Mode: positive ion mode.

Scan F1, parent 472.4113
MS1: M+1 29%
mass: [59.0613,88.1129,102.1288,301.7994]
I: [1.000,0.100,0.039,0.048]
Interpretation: By mass alone: 88.1129 C5H14N+, 59.0613 C2H7N2+. Ranked ion formulas (unconfirmed): C26H54N3O4+ (score 0.08, explains 80%). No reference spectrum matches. Retention time: 3.4 min. Collision energy 40.

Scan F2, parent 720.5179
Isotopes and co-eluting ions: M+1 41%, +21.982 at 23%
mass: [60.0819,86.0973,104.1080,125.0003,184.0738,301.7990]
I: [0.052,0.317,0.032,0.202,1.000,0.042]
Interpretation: A weak lead: PC 30:1;O, C38H75NO9P, [M]+. Retention time: 3.4 min. Collision energy 40.
Peak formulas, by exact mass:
- m/z 60.0819 C3H10N+
- m/z 86.0973 C5H12N+
- m/z 125.0003 C2H6O4P+
- m/z 184.0738 C5H15NO4P+

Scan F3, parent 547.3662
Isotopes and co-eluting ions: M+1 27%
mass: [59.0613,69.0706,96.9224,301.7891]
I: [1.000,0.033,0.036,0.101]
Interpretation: Best ion formula, uncertain: C31H52N2O4P+. Another ion of the same compound would help confirm this. Retention time: 3.4 min. Collision energy 40.
Peak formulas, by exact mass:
- m/z 59.0613 C2H7N2+

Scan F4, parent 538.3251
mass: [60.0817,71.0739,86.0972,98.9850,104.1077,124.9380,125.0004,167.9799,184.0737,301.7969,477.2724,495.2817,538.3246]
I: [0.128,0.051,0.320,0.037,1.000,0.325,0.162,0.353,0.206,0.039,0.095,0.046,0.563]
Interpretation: By mass alone: 104.1077 C5H14NO+, 86.0972 C5H12N+, 60.0817 C3H10N+. Possible markers: 104.1077 (choline). Formula: undetermined. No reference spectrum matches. The spectrum may be mixed. Retention time: 3.4 min. Collision energy 40.

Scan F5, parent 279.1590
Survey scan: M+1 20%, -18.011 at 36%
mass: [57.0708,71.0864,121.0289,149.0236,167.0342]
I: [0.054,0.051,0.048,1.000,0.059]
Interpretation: Tentatively MEHP, CCCCC(CC)COC(=O)c1ccccc1C(=O)O (C16H22O4, [M+H]+). Class: Benzene and substituted derivatives. Retention time: 3.5 min. Collision energy 40.
Ranked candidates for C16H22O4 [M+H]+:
- MEHP, CCCCC(CC)COC(=O)c1ccccc1C(=O)O 0.66
- Octyl hydrogen phthalate, CCCCCCCCOC(=O)c1ccccc1C(=O)O 0.04
- none of these 0.30
Peak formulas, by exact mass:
- m/z 57.0708 C4H9+
- m/z 71.0864 C5H11+
- m/z 121.0289 C7H5O2+
- m/z 149.0236 C8H5O3+
- m/z 167.0342 C8H7O4+

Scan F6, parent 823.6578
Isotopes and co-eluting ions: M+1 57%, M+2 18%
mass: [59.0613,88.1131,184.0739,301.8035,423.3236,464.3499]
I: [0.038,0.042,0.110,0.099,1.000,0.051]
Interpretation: Best ion formula, uncertain: C54H88NaO4+. Another ion of the same compound would help confirm this. Retention time: 3.5 min. Collision energy 40.

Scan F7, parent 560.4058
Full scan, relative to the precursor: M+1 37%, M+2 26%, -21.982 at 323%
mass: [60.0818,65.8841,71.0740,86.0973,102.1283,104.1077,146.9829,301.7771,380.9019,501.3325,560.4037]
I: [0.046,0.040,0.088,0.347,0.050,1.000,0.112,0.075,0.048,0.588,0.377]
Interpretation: Likely the lipid LPC O-20:0 (C28H60NO6P, [M+Na]+). Retention time: 3.3 min. Collision energy 40.
Peak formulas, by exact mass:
- m/z 60.0818 C3H10N+
- m/z 86.0973 C5H12N+
- m/z 102.1283 C6H16N+
- m/z 104.1077 C5H14NO+
- m/z 146.9829 C2H5NaO4P+
- m/z 560.4037 C28H60NNaO6P+ precursor

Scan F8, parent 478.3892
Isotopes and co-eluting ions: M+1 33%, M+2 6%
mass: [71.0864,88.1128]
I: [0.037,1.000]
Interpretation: Best ion formula, uncertain: C29H52NO4+. Retention time: 3.5 min. Collision energy 40.
Peak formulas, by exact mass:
- m/z 88.1128 C5H14N+

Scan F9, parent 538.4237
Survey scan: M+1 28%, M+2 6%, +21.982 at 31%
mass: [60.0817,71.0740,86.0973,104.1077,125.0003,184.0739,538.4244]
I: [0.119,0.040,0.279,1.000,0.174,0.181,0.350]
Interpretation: Ion C28H61NO6P+, likely [M+H]+ of C28H60NO6P; structure open. Class: Glycerophospholipids. Retention time: 3.3 min. Collision energy 40.
Peak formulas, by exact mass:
- m/z 60.0817 C3H10N+
- m/z 86.0973 C5H12N+
- m/z 104.1077 C5H14NO+
- m/z 125.0003 C2H6O4P+
- m/z 184.0739 C5H15NO4P+
- m/z 538.4244 C28H61NO6P+ precursor

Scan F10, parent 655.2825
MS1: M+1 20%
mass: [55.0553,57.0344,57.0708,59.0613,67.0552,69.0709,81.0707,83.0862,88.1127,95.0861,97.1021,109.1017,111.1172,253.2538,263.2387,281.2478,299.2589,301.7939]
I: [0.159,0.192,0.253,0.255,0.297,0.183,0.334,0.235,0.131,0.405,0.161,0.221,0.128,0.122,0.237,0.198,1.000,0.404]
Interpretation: By mass alone: 111.1172 C8H15+, 109.1017 C8H13+, 97.1021 C7H13+, 95.0861 C7H11+, 88.1127 C5H14N+, 83.0862 C6H11+, 81.0707 C6H9+, 69.0709 C5H9+, 67.0552 C5H7+, 59.0613 C2H7N2+, 57.0344 C3H5O+. Formula: undetermined. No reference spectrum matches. Retention time: 3.4 min. Collision energy 40.

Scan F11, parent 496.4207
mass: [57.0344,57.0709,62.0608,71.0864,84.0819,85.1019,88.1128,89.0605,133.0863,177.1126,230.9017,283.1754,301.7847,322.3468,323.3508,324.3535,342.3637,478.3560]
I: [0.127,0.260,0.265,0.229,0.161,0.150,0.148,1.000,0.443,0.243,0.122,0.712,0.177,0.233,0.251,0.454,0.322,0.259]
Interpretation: Best ion formula, uncertain: C26H58NO7+. The spectrum may be mixed. Retention time: 3.4 min. Collision energy 40.
Peak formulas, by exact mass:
- m/z 57.0344 C3H5O+
- m/z 57.0709 C4H9+
- m/z 71.0864 C5H11+
- m/z 85.1019 C6H13+

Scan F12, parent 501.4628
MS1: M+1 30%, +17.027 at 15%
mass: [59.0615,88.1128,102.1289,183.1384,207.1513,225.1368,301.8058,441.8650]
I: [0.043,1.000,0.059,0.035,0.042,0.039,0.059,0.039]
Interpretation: By mass alone: 102.1289 C6H16N+, 88.1128 C5H14N+. Ranked ion formulas (unconfirmed): C29H61N2O4+ (score 0.34, explains 58%). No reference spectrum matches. Retention time: 3.4 min. Collision energy 40.

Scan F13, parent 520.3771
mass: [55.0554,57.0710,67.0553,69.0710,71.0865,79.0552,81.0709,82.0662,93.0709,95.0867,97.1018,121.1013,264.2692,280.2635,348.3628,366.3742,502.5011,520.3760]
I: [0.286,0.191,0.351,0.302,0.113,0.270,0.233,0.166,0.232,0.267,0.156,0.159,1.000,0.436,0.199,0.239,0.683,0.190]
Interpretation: Best ion formula, uncertain: C27H55NO6P+. This spectrum alone may not be enough to confirm it. The spectrum may be mixed. Retention time: 3.4 min. Collision energy 40.
Peak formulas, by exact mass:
- m/z 55.0554 C4H7+
- m/z 57.0710 C4H9+
- m/z 67.0553 C5H7+
- m/z 69.0710 C5H9+
- m/z 71.0865 C5H11+
- m/z 79.0552 C6H7+
- m/z 81.0709 C6H9+
- m/z 82.0662 C5H8N+
- m/z 93.0709 C7H9+
- m/z 95.0867 C7H11+
- m/z 97.1018 C7H13+
- m/z 121.1013 C9H13+
- m/z 366.3742 C24H48NO+
- m/z 520.3760 C27H55NO6P+ precursor

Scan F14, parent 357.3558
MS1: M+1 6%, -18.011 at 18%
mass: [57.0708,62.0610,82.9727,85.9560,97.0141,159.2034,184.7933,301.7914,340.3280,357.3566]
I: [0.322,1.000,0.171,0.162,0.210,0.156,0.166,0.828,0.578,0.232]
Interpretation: Ion formula C22H46NO2+; adduct and structure open. The selected precursor is its M+1 isotope peak. Retention time: 3.4 min. Collision energy 40.

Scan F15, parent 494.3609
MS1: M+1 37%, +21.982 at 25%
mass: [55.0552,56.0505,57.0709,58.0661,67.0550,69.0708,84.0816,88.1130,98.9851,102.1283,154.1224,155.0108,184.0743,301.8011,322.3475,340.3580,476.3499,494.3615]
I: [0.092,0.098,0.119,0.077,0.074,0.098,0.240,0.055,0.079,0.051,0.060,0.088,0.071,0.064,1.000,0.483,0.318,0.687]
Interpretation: Ion formula C25H53NO6P+; adduct and structure open. Retention time: 3.4 min. Collision energy 40.

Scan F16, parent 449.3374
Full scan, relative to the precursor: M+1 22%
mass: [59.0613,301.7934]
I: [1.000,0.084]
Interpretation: Best ion formula, uncertain: C26H45N2O4+. A better scan would help confirm this. Retention time: 3.5 min. Collision energy 40.
Ranked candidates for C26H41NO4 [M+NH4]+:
- CC(CCC(=O)NCC(=O)O)C1CCC2C3CC=C4CC(O)CCC4(C)C3CCC12C 0.12
- none of these 0.88
Peak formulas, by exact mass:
- m/z 59.0613 C2H7N2+

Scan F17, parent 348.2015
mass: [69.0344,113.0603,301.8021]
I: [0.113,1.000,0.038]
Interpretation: [M+NH4]+ of C16H26O7; a weak lead is Tetraethylene glycol dimethacrylate, C=C(C)C(=O)OCCOCCOCCOCCOC(=O)C(=C)C or something close to it. Class: Carboxylic acids and derivatives. Retention time: 3.5 min. Collision energy 40.
Ranked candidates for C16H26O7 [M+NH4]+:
- Tetraethylene glycol dimethacrylate, C=C(C)C(=O)OCCOCCOCCOCCOC(=O)C(=C)C 0.40
- none of these 0.60
Peak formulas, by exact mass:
- m/z 69.0344 C4H5O+
- m/z 113.0603 C6H9O2+

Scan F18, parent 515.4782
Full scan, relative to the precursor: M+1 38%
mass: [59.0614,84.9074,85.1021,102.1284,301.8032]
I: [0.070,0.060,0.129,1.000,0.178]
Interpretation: By mass alone: 102.1284 C6H16N+, 85.1021 C6H13+. Ranked ion formulas (unconfirmed): C30H63N2O4+ (score 0.16, explains 59%). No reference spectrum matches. Retention time: 3.5 min. Collision energy 40.

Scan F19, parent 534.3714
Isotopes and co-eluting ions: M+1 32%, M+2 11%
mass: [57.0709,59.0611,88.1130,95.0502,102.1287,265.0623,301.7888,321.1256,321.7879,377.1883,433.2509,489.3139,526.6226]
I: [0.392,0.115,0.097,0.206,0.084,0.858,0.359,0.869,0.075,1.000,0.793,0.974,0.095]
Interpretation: By mass alone: 102.1287 C6H16N+, 95.0502 C6H7O+, 88.1130 C5H14N+, 59.0611 C2H7N2+. Formula: undetermined. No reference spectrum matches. Retention time: 3.3 min. Collision energy 40.

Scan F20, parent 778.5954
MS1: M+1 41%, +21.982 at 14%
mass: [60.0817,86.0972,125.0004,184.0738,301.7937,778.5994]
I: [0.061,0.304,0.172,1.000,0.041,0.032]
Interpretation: Ion C42H85NO9P+, likely [M]+ of C42H85NO9P; structure open. Class: Glycerophospholipids. Retention time: 3.4 min. Collision energy 40.
Peak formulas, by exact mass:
- m/z 60.0817 C3H10N+
- m/z 86.0972 C5H12N+
- m/z 125.0004 C2H6O4P+
- m/z 184.0738 C5H15NO4P+
- m/z 778.5994 C42H85NO9P+ precursor

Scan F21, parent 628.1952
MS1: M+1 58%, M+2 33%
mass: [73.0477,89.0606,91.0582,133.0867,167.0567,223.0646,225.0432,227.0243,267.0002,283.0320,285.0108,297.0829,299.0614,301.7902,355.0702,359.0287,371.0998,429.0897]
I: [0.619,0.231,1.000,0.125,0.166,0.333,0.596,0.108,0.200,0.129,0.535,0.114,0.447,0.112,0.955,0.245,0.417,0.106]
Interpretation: Reads as siloxane background ion. Retention time: 3.4 min. Collision energy 40.

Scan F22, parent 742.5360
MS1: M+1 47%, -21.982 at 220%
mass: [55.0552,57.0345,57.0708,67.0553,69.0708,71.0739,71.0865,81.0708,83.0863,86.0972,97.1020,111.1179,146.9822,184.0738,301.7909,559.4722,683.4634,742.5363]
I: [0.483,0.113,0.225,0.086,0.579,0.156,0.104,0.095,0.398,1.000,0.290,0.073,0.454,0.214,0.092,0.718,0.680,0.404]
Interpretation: Likely the lipid PC 31:0 (C39H78NO8P, [M+Na]+). Retention time: 3.3 min. Collision energy 40.
Peak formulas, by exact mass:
- m/z 55.0552 C4H7+
- m/z 57.0345 C3H5O+
- m/z 57.0708 C4H9+
- m/z 67.0553 C5H7+
- m/z 69.0708 C5H9+
- m/z 71.0865 C5H11+
- m/z 81.0708 C6H9+
- m/z 83.0863 C6H11+
- m/z 86.0972 C5H12N+
- m/z 97.1020 C7H13+
- m/z 111.1179 C8H15+
- m/z 146.9822 C2H5NaO4P+
- m/z 559.4722 C34H64NaO4+
- m/z 742.5363 C39H78NNaO8P+ precursor

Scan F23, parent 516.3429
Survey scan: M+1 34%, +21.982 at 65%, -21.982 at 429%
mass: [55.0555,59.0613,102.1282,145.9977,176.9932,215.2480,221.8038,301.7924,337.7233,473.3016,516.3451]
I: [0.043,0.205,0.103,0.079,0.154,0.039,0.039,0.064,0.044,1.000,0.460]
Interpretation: Ion formula C25H52NNaO6P+; adduct and structure open. A better scan would help confirm this. Retention time: 3.4 min. Collision energy 40.

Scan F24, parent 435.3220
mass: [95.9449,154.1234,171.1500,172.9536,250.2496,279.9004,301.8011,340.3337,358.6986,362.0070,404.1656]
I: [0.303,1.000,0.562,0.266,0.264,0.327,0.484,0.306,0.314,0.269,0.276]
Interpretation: Best ion formula, uncertain: C25H43N2O4+. Much of the strong signal is not assigned to this ion. Retention time: 3.5 min. Collision energy 40.

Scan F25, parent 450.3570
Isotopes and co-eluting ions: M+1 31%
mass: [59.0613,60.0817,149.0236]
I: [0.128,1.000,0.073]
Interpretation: By mass alone: 60.0817 C3H10N+, 59.0613 C2H7N2+. Formula: undetermined. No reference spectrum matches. Retention time: 3.5 min. Collision energy 40.

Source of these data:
Species: Homo sapiens; Rickettsia parkeri
MS platform: Thermo Q Exactive HF hybrid Orbitrap
Time: 4 days
Strain: A549
Material: A549 cells
Treatment: Rickettsia parkeri infection
Data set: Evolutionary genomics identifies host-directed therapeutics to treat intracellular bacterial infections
